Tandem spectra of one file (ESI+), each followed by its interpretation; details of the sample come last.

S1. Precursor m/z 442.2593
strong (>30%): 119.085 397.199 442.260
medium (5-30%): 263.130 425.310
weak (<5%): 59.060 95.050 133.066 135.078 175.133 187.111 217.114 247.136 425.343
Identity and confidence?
Tentative composition C26H36NO5+. Estimated probability 0.56. Retention 1.0 min.
Peak assignments: 95.050: C6H7O+; 119.085: C9H11+; 133.066: C9H9O+; 175.133: C9H19O3+; 187.111: C13H15O+; 263.130: C15H19O4+; 397.199: C24H29O5+ (loss of C2H7N); 442.260: C26H36NO5+ (precursor)

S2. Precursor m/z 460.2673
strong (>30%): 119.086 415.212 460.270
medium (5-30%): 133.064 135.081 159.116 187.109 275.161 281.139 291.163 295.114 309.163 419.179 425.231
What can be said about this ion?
Ion C26H38NO6+, likely [M+NH4]+ of C26H34O6; structure open. A better scan would help confirm this. Estimated probability 0.76. Retention 1.2 min.
Peak assignments: 119.086: C9H11+; 133.064: C9H9O+; 135.081: C9H11O+; 159.116: C12H15+; 281.139: C15H21O5+; 415.212: C24H31O6+ (loss of C2H7N); 425.231: C26H33O5+ (loss of H2O + NH3); 460.270: C26H38NO6+ (precursor)

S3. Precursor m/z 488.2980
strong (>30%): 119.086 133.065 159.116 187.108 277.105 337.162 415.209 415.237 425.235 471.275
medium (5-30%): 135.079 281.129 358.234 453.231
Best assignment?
Tentative composition C28H42NO6+. A better scan would help confirm this. Estimated probability 0.79. Retention 1.2 min.
Peak assignments: 119.086: C9H11+; 133.065: C9H9O+; 159.116: C12H15+; 277.105: C15H17O5+; 337.162: C18H25O6+; 415.209: C24H31O6+ (loss of C4H11N); 425.235: C26H33O5+ (loss of C2H9NO); 471.275: C28H39O6+ (loss of NH3)

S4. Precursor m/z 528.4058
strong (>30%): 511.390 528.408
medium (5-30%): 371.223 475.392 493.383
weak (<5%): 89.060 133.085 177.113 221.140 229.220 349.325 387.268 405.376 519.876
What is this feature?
Tentative composition C26H58NO9+. A better scan would help confirm this. Retention 1.2 min.

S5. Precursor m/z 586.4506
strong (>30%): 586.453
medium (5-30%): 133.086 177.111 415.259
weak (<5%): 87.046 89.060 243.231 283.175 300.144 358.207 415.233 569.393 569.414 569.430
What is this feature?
Ion C29H64NO10+, likely [M+NH4]+ of C29H60O10; structure open. Retention 1.4 min.

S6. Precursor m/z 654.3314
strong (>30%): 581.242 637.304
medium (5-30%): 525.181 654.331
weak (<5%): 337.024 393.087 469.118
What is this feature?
[M+NH4]+ of C33H50O8P2; best candidate, uncertain: CC(C)(C)c1ccc(OP2(=O)OCC3(CO2)COP(=O)(Oc2ccc(C(C)(C)C)cc2C(C)(C)C)OC3)c(C(C)(C)C)c1. Estimated probability 0.63. Retention 2.8 min.
Chance of each structure for C33H50O8P2 [M+NH4]+: CC(C)(C)c1ccc(OP2(=O)OCC3(CO2)COP(=O)(Oc2ccc(C(C)(C)C)cc2C(C)(C)C)OC3)c(C(C)(C)C)c1: 63%; other: 37%
Peak assignments: 525.181: C25H35O8P2+; 581.242: C29H43O8P2+ (loss of C4H11N); 637.304: C33H51O8P2+ (loss of NH3); 654.331: C33H54NO8P2+ (precursor)

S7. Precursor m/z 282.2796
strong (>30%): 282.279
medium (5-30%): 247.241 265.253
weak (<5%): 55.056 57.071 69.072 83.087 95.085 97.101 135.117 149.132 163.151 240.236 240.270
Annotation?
Ion C18H36NO+, likely [M+H]+ of C18H35NO; structure open. Class: Fatty Acyls. Estimated probability 0.88. Retention 3.0 min.
Peak assignments: 57.071: C4H9+; 95.085: C7H11+; 97.101: C7H13+; 135.117: C10H15+; 149.132: C11H17+; 240.270: C16H34N+ (loss of C2H2O); 247.241: C18H31+ (loss of H2O + NH3); 265.253: C18H33O+ (loss of NH3); 282.279: C18H36NO+ (precursor)

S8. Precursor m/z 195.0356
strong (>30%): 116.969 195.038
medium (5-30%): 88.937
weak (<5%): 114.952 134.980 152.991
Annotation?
Reads as inorganic or metal-containing ion. Estimated probability 0.80. Retention 3.3 min.

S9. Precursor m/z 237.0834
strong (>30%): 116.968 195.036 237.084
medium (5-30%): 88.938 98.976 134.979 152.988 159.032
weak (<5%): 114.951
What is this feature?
Likely calcium adduct ion: CaC8H21O3S+. Estimated probability 0.93. Retention 3.3 min.

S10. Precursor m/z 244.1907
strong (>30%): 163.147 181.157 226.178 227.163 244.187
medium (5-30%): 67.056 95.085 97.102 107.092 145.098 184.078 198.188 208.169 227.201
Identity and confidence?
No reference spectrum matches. Formula: undetermined. Precursor loses 2 H2O to 208.169. Low-mass fragments fit 97.102 C7H13+. Retention 3.4 min.

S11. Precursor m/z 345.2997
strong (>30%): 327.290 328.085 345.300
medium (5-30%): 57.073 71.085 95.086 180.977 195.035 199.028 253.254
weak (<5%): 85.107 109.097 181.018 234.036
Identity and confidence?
Tentatively the lipid MG 17:0 (C20H40O4, [M+H]+). A better scan would help confirm this. Estimated probability 0.53. Retention 3.4 min.
Peak assignments: 71.085: C5H11+; 95.086: C7H11+; 253.254: C17H33O+ (loss of C3H8O3); 327.290: C20H39O3+ (loss of H2O); 345.300: C20H41O4+ (precursor)

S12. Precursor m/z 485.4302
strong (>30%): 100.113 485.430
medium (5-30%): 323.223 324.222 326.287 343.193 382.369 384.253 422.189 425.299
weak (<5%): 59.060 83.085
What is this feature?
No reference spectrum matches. Formula: undetermined. Low-mass fragments fit 100.113 C6H14N+, 83.085 C6H11+. Retention 3.4 min.

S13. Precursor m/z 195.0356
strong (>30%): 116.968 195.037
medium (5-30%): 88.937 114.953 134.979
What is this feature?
Reads as inorganic or metal-containing ion. Estimated probability 0.80. Retention 3.5 min.

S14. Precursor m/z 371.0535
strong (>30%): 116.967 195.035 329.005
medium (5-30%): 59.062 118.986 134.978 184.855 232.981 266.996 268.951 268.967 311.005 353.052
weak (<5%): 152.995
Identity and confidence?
Reads as metal adduct ion. Estimated probability 0.78. Retention 3.5 min.

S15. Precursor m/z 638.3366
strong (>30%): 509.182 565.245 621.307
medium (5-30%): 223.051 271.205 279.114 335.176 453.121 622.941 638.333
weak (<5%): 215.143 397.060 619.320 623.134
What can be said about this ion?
Tentative composition C33H54NO7P2+. Estimated probability 0.59. Retention 4.9 min.
Chance of each structure for C33H50O7P2 [M+NH4]+: CC(C)(C)c1ccc(OP2OCC3(CO2)COP(=O)(Oc2ccc(C(C)(C)C)cc2C(C)(C)C)OC3)c(C(C)(C)C)c1: 39%; other: 61%
Peak assignments: 215.143: C15H19O+; 271.205: C19H27O+; 397.060: C17H19O7P2+; 453.121: C21H27O7P2+; 509.182: C25H35O7P2+; 565.245: C29H43O7P2+ (loss of C4H11N); 621.307: C33H51O7P2+ (loss of NH3); 638.333: C33H54NO7P2+ (precursor)

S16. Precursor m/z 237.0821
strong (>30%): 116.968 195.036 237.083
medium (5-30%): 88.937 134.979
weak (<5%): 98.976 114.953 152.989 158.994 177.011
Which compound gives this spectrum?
Likely calcium adduct ion: CaC8H21O3S+. Estimated probability 0.93. Retention 5.4 min.

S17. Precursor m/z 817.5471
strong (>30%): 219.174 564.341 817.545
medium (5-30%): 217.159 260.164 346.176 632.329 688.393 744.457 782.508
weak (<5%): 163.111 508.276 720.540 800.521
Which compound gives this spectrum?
Ion C48H73N4O7+, likely [M+NH4]+ of C48H69N3O7; structure open. Class: Benzene and substituted derivatives. Estimated probability 0.74. Retention 5.4 min.
Chance of each structure for C48H69N3O7 [M+NH4]+: CC(C)(C)c1cc(Cn2c(=O)n(Cc3cc(C(C)(C)C)c(O)c(C(C)(C)C)c3)c(=O)n(C(O)c3cc(C(C)(C)C)c(O)c(C(C)(C)C)c3)c2=O)cc(C(C)(C)C)c1O (in silico): 12%; CC(C)(C)c1cc(Cn2c(=O)n(Cc3cc(C(C)(C)C)c(O)c(C(C)(C)C)c3)c(=O)n(Cc3cc(C(C)(C)C)c(O)c(C(C)(C)CO)c3)c2=O)cc(C(C)(C)C)c1O (in silico): 4%; other: 84%
Peak assignments: 217.159: C15H21O+; 219.174: C15H23O+; 260.164: C16H22NO2+; 346.176: C18H24N3O4+; 564.341: C33H46N3O5+; 632.329: C36H46N3O7+; 688.393: C40H54N3O7+; 744.457: C44H62N3O7+ (loss of C4H11N); 782.508: C48H68N3O6+ (loss of H2O + NH3); 817.545: C48H73N4O7+ (precursor)

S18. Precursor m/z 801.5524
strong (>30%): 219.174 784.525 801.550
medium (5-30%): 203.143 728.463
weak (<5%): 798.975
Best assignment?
[M+NH4]+ of C48H69N3O6; best candidate, uncertain: Irganox 3114, CC(C)(C)c1cc(Cn2c(=O)n(Cc3cc(C(C)(C)C)c(O)c(C(C)(C)C)c3)c(=O)n(Cc3cc(C(C)(C)C)c(O)c(C(C)(C)C)c3)c2=O)cc(C(C)(C)C)c1O. Class: Benzene and substituted derivatives. Estimated probability 0.66. Retention 5.7 min.
Chance of each structure for C48H69N3O6 [M+NH4]+: Irganox 3114, CC(C)(C)c1cc(Cn2c(=O)n(Cc3cc(C(C)(C)C)c(O)c(C(C)(C)C)c3)c(=O)n(Cc3cc(C(C)(C)C)c(O)c(C(C)(C)C)c3)c2=O)cc(C(C)(C)C)c1O: 66%; other: 34%
Peak assignments: 203.143: C14H19O+; 219.174: C15H23O+; 728.463: C44H62N3O6+ (loss of C4H11N); 784.525: C48H70N3O6+ (loss of NH3); 801.550: C48H73N4O6+ (precursor)

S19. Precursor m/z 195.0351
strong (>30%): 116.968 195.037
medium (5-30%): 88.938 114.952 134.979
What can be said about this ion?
Reads as inorganic or metal-containing ion. Estimated probability 0.80. Retention 7.4 min.

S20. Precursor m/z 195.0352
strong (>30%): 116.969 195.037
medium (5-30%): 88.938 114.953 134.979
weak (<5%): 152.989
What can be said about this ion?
Reads as inorganic or metal-containing ion. Estimated probability 0.80. Retention 7.9 min.

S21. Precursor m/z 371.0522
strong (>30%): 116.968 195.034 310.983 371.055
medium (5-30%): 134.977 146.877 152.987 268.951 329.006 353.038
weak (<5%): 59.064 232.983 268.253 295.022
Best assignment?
Reads as metal adduct ion. A better scan would help confirm this. Estimated probability 0.76. Retention 8.0 min.

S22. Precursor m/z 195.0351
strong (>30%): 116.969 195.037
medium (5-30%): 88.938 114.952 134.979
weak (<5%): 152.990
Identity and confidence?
Reads as inorganic or metal-containing ion. Estimated probability 0.80. Retention 8.2 min.

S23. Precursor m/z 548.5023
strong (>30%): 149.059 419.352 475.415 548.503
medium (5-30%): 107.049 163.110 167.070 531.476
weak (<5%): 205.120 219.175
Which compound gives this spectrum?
Likely Irganox 1076, CCCCCCCCCCCCCCCCCCOC(=O)CCc1cc(C(C)(C)C)c(O)c(C(C)(C)C)c1 or a close isomer (C35H62O3, [M+NH4]+). Class: Fatty Acyls. Estimated probability 0.77. Retention 8.2 min.
Chance of each structure for C35H62O3 [M+NH4]+: Irganox 1076, CCCCCCCCCCCCCCCCCCOC(=O)CCc1cc(C(C)(C)C)c(O)c(C(C)(C)C)c1: 77%; octadecyl 3-(2,3-ditert-butyl-4-hydroxyphenyl)propanoate, CCCCCCCCCCCCCCCCCCOC(=O)CCc1ccc(O)c(C(C)(C)C)c1C(C)(C)C: 3%; other: 20%
Peak assignments: 107.049: C7H7O+; 149.059: C9H9O2+; 163.110: C11H15O+; 167.070: C9H11O3+; 419.352: C27H47O3+; 475.415: C31H55O3+ (loss of C4H11N); 531.476: C35H63O3+ (loss of NH3); 548.503: C35H66NO3+ (precursor)

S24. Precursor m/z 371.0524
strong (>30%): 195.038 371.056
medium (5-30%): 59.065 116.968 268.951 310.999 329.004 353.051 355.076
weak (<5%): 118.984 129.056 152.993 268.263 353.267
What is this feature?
Reads as metal adduct ion. A better scan would help confirm this. Estimated probability 0.76. Retention 8.5 min.

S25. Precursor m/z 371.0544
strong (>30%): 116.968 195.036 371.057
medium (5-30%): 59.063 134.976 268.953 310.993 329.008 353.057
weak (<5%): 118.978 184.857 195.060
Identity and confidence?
Reads as metal adduct ion. Estimated probability 0.78. Retention 8.7 min.

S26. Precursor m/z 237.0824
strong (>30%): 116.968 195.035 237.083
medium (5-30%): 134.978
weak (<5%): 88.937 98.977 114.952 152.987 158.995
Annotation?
Likely calcium adduct ion: CaC8H21O3S+. Estimated probability 0.93. Retention 8.8 min.

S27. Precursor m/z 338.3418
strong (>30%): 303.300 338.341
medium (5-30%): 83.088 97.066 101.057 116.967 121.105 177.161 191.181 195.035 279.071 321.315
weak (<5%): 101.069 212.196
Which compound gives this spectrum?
The ion is C22H44NO+. A better scan would help confirm this. Retention 8.8 min.

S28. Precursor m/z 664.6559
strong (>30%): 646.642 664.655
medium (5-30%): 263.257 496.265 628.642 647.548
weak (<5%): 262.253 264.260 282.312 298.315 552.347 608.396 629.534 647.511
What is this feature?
The ion is C43H86NO3+. A better scan would help confirm this. Retention 8.9 min.

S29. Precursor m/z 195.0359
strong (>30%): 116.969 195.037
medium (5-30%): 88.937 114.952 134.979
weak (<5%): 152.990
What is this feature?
Reads as inorganic or metal-containing ion. Estimated probability 0.80. Retention 9.6 min.

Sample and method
Organism: Homo sapiens
Method: positive mode
Time: baseline
Material: serum
Clinical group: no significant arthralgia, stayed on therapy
Treatment: before aromatase inhibitor therapy
Dataset: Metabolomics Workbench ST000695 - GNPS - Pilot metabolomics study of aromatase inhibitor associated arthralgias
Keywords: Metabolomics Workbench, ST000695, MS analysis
